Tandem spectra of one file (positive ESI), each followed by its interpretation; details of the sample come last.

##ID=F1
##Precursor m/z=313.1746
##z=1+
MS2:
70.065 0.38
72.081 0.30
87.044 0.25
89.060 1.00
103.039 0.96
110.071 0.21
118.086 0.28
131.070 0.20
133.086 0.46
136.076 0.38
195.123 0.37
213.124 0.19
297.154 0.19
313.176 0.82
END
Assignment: Tentative composition C15H25N2O5+. Another ion of the same compound would help confirm this. Elutes at 30 s.

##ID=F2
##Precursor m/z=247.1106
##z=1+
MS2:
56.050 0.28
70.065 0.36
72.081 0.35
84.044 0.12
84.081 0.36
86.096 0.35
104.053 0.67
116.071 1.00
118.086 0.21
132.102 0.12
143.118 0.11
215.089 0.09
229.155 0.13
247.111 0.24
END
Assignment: Likely Methionylproline, CSCCC(N)C(=O)N1CCCC1C(=O)O or a close isomer (C10H18N2O3S, [M+H]+). Elutes at 30 s.
Chance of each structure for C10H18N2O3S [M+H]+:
- Methionylproline, CSCCC(N)C(=O)N1CCCC1C(=O)O (73%)
- something else (27%)

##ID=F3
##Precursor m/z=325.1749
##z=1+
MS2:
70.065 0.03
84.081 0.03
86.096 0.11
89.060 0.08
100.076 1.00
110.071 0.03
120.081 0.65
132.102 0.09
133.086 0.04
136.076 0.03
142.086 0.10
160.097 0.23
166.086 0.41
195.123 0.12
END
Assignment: C16H25N2O5+; most likely C16H24N2O5 as [M+H]+. No structure assigned. This scan alone may not settle the call. Elutes at 30 s.

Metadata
Organism or sample type: Homo sapiens
Mass spectrometer: Q Exactive
Study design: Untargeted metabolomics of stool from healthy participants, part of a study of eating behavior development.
Sample metadata: method: C18 RP-UHPLC, Q Exactive, positive mode; clinical group: healthy; material: stool; extract: ethanol-water (9:1)
Data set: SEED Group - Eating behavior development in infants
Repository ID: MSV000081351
